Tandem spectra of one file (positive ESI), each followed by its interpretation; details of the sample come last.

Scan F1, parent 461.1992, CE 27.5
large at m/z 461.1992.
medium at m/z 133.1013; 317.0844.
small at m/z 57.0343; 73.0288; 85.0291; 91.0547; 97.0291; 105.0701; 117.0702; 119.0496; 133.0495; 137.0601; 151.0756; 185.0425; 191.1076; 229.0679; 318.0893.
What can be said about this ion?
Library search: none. Formula candidates: C25H33O6S+ (score 0.32, explains 81%); C19H34NaO11+ (score 0.29, explains 80%). Fragments with one fitting formula: 133.1013 C10H13+, 105.0701 C8H9+.

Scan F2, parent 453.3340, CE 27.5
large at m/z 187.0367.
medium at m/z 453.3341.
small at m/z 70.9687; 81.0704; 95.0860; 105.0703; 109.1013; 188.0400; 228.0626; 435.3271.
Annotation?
Ion formula probably C28H46NaO3+.
Assigned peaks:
187.0367 C9H8NaO3+
453.3341 C28H46NaO3+ precursor
Candidates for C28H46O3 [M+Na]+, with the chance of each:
Cc1c(O)cc2c(c1C=O)OC(C)(CCCC(C)CCCC(C)CCCC(C)C)CC2, p=11%
Cc1cc(O)c(C=O)c2c1OC(C)(CCCC(C)CCCC(C)CCCC(C)C)CC2, p=10%
CC(=O)c1c(O)ccc2c1OC(C)(CCCC(C)CCCC(C)CCCC(C)C)CC2, p=6%
CC(=O)c1cc2c(cc1O)OC(C)(CCCC(C)CCCC(C)CCCC(C)C)CC2, p=4%
not listed, p=69%

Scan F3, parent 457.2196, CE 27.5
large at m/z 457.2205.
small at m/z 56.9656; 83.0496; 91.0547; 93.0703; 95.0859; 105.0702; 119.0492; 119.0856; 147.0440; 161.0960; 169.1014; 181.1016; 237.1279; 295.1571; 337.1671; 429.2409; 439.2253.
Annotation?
Ion formula probably C24H34NaO7+.
Assigned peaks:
83.0496 C5H7O+
91.0547 C7H7+
93.0703 C7H9+
95.0859 C7H11+
105.0702 C8H9+
119.0492 C8H7O+
119.0856 C9H11+
147.0440 C9H7O2+
161.0960 C11H13O+
169.1014 C13H13+
181.1016 C14H13+
237.1279 C17H17O+
457.2205 C24H34NaO7+ precursor

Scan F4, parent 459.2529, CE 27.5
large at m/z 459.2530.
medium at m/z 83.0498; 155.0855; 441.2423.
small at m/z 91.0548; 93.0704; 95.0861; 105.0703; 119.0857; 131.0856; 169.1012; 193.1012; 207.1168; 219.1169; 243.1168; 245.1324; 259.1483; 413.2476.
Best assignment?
Ion formula probably C30H35O4+.
Assigned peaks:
83.0498 C5H7O+
91.0548 C7H7+
93.0704 C7H9+
95.0861 C7H11+
105.0703 C8H9+
119.0857 C9H11+
131.0856 C10H11+
155.0855 C12H11+
169.1012 C13H13+
193.1012 C15H13+
207.1168 C16H15+
219.1169 C17H15+
243.1168 C19H15+
245.1324 C19H17+
259.1483 C20H19+
413.2476 C29H33O2+ (loss of CH2O2)
441.2423 C30H33O3+ (loss of H2O)
459.2530 C30H35O4+ precursor

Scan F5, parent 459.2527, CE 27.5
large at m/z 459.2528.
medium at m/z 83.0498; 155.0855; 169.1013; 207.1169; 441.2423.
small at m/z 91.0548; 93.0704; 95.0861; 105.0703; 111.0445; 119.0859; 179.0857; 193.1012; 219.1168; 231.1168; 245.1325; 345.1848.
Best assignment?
Ion formula probably C30H35O4+.
Assigned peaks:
83.0498 C5H7O+
91.0548 C7H7+
93.0704 C7H9+
95.0861 C7H11+
105.0703 C8H9+
111.0445 C6H7O2+
119.0859 C9H11+
155.0855 C12H11+
169.1013 C13H13+
179.0857 C14H11+
193.1012 C15H13+
207.1169 C16H15+
219.1168 C17H15+
231.1168 C18H15+
245.1325 C19H17+
345.1848 C24H25O2+
441.2423 C30H33O3+ (loss of H2O)
459.2528 C30H35O4+ precursor

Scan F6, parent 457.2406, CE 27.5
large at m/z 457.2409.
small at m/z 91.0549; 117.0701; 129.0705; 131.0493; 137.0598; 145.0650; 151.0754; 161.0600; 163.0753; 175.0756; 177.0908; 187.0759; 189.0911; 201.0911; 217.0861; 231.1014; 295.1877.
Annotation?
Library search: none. Formula candidates: C21H38NaO9+ (score 0.33, explains 96%). Mass differences fit C6H10O5 to 295.1877. Fragments with one fitting formula: 129.0705 C10H9+, 117.0701 C9H9+.

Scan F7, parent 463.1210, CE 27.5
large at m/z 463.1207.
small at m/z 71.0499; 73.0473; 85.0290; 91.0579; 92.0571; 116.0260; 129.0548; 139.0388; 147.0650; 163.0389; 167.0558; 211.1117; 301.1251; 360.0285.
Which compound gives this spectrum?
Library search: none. No confident formula. Fragments with one fitting formula: 139.0388 C7H7O3+, 129.0548 C6H9O3+, 85.0290 C4H5O2+.

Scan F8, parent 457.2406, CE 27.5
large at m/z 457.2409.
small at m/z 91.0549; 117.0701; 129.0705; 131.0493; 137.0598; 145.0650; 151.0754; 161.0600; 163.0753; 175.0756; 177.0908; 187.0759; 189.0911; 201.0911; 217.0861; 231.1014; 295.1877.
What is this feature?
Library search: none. Formula candidates: C21H38NaO9+ (score 0.33, explains 96%). Mass differences fit C6H10O5 to 295.1877. Fragments with one fitting formula: 129.0705 C10H9+, 117.0701 C9H9+.

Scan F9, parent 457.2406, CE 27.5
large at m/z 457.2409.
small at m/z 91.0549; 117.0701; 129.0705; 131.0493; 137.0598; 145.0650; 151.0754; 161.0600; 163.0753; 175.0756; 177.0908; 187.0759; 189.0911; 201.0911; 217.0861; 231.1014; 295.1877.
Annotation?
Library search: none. Formula candidates: C21H38NaO9+ (score 0.33, explains 96%). Mass differences fit C6H10O5 to 295.1877. Fragments with one fitting formula: 129.0705 C10H9+, 117.0701 C9H9+.

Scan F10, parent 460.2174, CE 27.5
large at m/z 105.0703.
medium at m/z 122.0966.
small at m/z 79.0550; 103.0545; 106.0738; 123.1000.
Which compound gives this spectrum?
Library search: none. No confident formula. Fragments with one fitting formula: 122.0966 C8H12N+, 105.0703 C8H9+.

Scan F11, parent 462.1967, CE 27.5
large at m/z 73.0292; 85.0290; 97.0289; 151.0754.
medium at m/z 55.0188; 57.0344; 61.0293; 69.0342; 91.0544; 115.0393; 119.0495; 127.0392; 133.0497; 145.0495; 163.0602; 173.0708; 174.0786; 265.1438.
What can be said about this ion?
[M+NH4]+ of C20H28O11; a weak lead is C=CCc1ccc(O)c(OC2OC(COC3OCC(O)C(O)C3O)C(O)C(O)C2O)c1 or something close to it. Class: Organooxygen compounds.
Assigned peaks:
55.0188 C3H3O+
57.0344 C3H5O+
61.0293 C2H5O2+
69.0342 C4H5O+
73.0292 C3H5O2+
85.0290 C4H5O2+
91.0544 C7H7+
97.0289 C5H5O2+
115.0393 C5H7O3+
119.0495 C8H7O+
127.0392 C6H7O3+
133.0497 C5H9O4+
145.0495 C6H9O4+
151.0754 C9H11O2+
163.0602 C6H11O5+
265.1438 C15H21O4+
Candidates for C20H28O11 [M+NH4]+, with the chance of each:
Forsythenside L, C=CCc1ccc(OC2OC(COC3OCC(O)C(O)C3O)C(O)C(O)C2O)c(O)c1, p=11%
C=CCc1ccc(O)c(OC2OC(COC3OCC(O)C(O)C3O)C(O)C(O)C2O)c1, p=11%
not listed, p=78%

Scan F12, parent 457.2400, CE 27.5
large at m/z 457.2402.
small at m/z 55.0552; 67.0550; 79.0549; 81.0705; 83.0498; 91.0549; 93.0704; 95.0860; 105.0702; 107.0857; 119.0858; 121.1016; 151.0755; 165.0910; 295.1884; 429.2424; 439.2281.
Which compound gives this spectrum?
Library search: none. Formula candidates: C18H37N2O11+ (score 0.56, explains 76%); C21H38NaO9+ (score 0.21, explains 77%). If right, neutral C18H36N2O11, [M+H]+. Assuming C18H37N2O11+: main product ions: 439.2281 C18H35N2O10+, 165.0910 C10H13O2+, 151.0755 C9H11O2+, 121.1016 C9H13+, 119.0858 C9H11+, 107.0857 C8H11+, 105.0702 C8H9+, 95.0860 C7H11+, 93.0704 C7H9+, 91.0549 C7H7+, 83.0498 C5H7O+, 81.0705 C6H9+, 79.0549 C6H7+, 67.0550 C5H7+, 55.0552 C4H7+. Mass differences fit C6H10O5 to 295.1884.

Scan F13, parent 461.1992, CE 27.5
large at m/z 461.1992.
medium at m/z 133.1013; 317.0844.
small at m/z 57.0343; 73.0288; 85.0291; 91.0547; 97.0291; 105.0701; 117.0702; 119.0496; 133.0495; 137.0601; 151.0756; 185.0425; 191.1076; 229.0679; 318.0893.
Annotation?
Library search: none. Formula candidates: C25H33O6S+ (score 0.32, explains 81%); C19H34NaO11+ (score 0.29, explains 80%). Fragments with one fitting formula: 133.1013 C10H13+, 105.0701 C8H9+.

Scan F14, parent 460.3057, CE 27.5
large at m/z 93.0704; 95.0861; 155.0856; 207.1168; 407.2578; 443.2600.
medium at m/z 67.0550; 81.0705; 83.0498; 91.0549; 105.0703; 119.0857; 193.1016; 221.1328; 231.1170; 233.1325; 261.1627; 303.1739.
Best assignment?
C27H42NO5+; most likely C27H38O5 as [M+NH4]+. No structure assigned.
Assigned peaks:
67.0550 C5H7+
81.0705 C6H9+
83.0498 C5H7O+
91.0549 C7H7+
93.0704 C7H9+
95.0861 C7H11+
105.0703 C8H9+
119.0857 C9H11+
155.0856 C12H11+
193.1016 C15H13+
207.1168 C16H15+
221.1328 C17H17+
231.1170 C18H15+
233.1325 C18H17+
407.2578 C27H35O3+ (loss of 2 H2O + NH3)

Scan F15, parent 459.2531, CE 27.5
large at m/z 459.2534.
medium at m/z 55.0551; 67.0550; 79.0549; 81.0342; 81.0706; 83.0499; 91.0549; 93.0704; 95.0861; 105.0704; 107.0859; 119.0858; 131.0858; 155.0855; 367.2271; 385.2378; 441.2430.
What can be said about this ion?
Ion formula probably C30H35O4+.
Assigned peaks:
55.0551 C4H7+
67.0550 C5H7+
79.0549 C6H7+
81.0342 C5H5O+
81.0706 C6H9+
83.0499 C5H7O+
91.0549 C7H7+
93.0704 C7H9+
95.0861 C7H11+
105.0704 C8H9+
107.0859 C8H11+
119.0858 C9H11+
131.0858 C10H11+
155.0855 C12H11+
367.2271 C24H31O3+ (loss of C6H4O)
441.2430 C30H33O3+ (loss of H2O)
459.2534 C30H35O4+ precursor

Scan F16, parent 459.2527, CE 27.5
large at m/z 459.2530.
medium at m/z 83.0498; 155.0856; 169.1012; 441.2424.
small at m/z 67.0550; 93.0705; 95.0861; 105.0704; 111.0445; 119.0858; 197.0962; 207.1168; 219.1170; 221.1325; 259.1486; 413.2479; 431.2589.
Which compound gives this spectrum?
Ion formula probably C30H35O4+.
Assigned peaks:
67.0550 C5H7+
83.0498 C5H7O+
93.0705 C7H9+
95.0861 C7H11+
105.0704 C8H9+
111.0445 C6H7O2+
119.0858 C9H11+
155.0856 C12H11+
169.1012 C13H13+
197.0962 C14H13O+
207.1168 C16H15+
219.1170 C17H15+
221.1325 C17H17+
259.1486 C20H19+
413.2479 C29H33O2+ (loss of CH2O2)
431.2589 C29H35O3+ (loss of CO)
441.2424 C30H33O3+ (loss of H2O)
459.2530 C30H35O4+ precursor

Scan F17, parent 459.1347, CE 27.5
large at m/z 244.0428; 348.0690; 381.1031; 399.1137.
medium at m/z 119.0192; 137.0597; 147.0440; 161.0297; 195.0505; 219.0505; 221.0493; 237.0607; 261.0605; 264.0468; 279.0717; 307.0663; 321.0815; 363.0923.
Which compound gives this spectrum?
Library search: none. No confident formula. Mass differences fit C2H4O2 to 399.1137, C6H12O6 to 279.0717.

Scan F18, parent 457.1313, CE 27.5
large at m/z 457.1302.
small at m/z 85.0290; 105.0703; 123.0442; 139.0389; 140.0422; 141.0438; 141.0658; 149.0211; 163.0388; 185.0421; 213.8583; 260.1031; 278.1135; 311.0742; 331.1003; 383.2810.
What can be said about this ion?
C18H26NaO12+; most likely C18H26O12 as [M+Na]+. No structure assigned.
Assigned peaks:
85.0290 C4H5O2+
105.0703 C8H9+
123.0442 C7H7O2+
139.0389 C7H7O3+
149.0211 C6H6NaO3+
163.0388 C9H7O3+
185.0421 C6H10NaO5+
260.1031 C13H17NaO4+•
278.1135 C13H19NaO5+•
311.0742 C12H16NaO8+
331.1003 C12H20NaO9+
457.1302 C18H26NaO12+ precursor

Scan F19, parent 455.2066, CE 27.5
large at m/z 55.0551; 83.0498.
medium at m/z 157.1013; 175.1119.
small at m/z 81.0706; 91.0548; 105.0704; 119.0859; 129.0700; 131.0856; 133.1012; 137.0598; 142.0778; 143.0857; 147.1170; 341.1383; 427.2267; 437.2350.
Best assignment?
Ion formula probably C26H31O7+.
Assigned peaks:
55.0551 C4H7+
81.0706 C6H9+
83.0498 C5H7O+
91.0548 C7H7+
105.0704 C8H9+
119.0859 C9H11+
129.0700 C10H9+
131.0856 C10H11+
133.1012 C10H13+
137.0598 C8H9O2+
143.0857 C11H11+
147.1170 C11H15+
157.1013 C12H13+
175.1119 C12H15O+
341.1383 C20H21O5+

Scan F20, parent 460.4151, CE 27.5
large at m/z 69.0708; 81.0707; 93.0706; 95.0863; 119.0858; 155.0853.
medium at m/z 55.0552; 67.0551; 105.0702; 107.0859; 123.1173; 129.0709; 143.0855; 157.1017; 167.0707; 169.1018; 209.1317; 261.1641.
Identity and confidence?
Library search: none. No confident formula. Fragments with one fitting formula: 169.1018 C13H13+, 167.0707 C9H11O3+, 157.1017 C12H13+, 155.0853 C12H11+, 143.0855 C11H11+, 123.1173 C9H15+, 119.0858 C9H11+, 107.0859 C8H11+, 105.0702 C8H9+.

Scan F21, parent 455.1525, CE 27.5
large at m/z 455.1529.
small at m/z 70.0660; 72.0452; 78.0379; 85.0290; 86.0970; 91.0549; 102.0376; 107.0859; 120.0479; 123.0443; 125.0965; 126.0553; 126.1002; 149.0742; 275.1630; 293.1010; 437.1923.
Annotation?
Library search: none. No confident formula. Mass differences fit C6H10O5 to 293.1010. Fragments with one fitting formula: 126.0553 C6H8NO2+, 125.0965 C8H13O+, 123.0443 C7H7O2+, 107.0859 C8H11+, 86.0970 C5H12N+, 85.0290 C4H5O2+.

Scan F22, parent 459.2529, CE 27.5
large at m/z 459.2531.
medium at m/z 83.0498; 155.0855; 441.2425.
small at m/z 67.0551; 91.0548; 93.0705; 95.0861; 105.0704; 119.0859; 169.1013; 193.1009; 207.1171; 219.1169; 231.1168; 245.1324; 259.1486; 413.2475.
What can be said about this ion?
Ion formula probably C30H35O4+.
Assigned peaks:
67.0551 C5H7+
83.0498 C5H7O+
91.0548 C7H7+
93.0705 C7H9+
95.0861 C7H11+
105.0704 C8H9+
119.0859 C9H11+
155.0855 C12H11+
169.1013 C13H13+
193.1009 C15H13+
207.1171 C16H15+
219.1169 C17H15+
231.1168 C18H15+
245.1324 C19H17+
259.1486 C20H19+
413.2475 C29H33O2+ (loss of CH2O2)
441.2425 C30H33O3+ (loss of H2O)
459.2531 C30H35O4+ precursor

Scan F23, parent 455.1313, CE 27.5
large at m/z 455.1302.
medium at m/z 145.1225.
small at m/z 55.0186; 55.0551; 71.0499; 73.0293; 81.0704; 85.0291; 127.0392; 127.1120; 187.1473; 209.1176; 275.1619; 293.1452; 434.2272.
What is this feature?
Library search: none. No confident formula. Fragments with one fitting formula: 145.1225 C8H17O2+, 127.1120 C8H15O+, 127.0392 C6H7O3+, 85.0291 C4H5O2+, 81.0704 C6H9+.

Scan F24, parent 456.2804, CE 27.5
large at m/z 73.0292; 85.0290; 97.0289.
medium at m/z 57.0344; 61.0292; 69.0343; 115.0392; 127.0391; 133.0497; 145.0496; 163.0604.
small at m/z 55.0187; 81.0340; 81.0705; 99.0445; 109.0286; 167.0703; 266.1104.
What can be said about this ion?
[M+NH4]+ of C20H38O10; a weak lead is CCCCCCCCOC1OC(COC2OC(C)C(O)C(O)C2O)C(O)C(O)C1O or something close to it. Class: Fatty Acyls.
Assigned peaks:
55.0187 C3H3O+
57.0344 C3H5O+
61.0292 C2H5O2+
69.0343 C4H5O+
73.0292 C3H5O2+
81.0340 C5H5O+
81.0705 C6H9+
85.0290 C4H5O2+
97.0289 C5H5O2+
99.0445 C5H7O2+
109.0286 C6H5O2+
115.0392 C5H7O3+
127.0391 C6H7O3+
133.0497 C5H9O4+
145.0496 C6H9O4+
163.0604 C6H11O5+
167.0703 C9H11O3+

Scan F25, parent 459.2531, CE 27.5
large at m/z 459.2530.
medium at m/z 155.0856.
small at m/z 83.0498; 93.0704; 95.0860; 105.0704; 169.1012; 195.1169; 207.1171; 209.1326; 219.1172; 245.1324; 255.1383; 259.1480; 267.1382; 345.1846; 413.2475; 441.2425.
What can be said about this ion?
Ion formula probably C30H35O4+.
Assigned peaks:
83.0498 C5H7O+
93.0704 C7H9+
95.0860 C7H11+
105.0704 C8H9+
155.0856 C12H11+
169.1012 C13H13+
195.1169 C15H15+
207.1171 C16H15+
209.1326 C16H17+
219.1172 C17H15+
245.1324 C19H17+
255.1383 C17H19O2+
259.1480 C20H19+
267.1382 C18H19O2+
345.1846 C24H25O2+
413.2475 C29H33O2+ (loss of CH2O2)
441.2425 C30H33O3+ (loss of H2O)
459.2530 C30H35O4+ precursor

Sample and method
Species named by the depositors: Schisandra chinensis
Instrument: Q Exactive
Dataset: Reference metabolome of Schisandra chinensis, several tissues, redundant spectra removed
